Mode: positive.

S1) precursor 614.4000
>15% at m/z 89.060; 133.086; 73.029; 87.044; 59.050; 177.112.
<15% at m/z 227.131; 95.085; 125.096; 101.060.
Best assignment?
Low-mass fragments fit 89.060 C4H9O2+, 87.044 C4H7O2+, 73.029 C3H5O2+, 59.050 C3H7O+. Commonly read as 89.060 (polyethylene glycol unit), though other structures fit. It comes off at 308 s.

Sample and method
Organism: Homo sapiens
Acquired on: Q Exactive
Preparation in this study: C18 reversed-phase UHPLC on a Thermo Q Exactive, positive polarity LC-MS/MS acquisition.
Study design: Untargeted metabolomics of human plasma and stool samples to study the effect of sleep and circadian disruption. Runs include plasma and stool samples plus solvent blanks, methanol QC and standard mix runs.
Method: C18 RP-UHPLC, positive mode, Q Exactive
Material: feces
Project: ONR HumanStudy
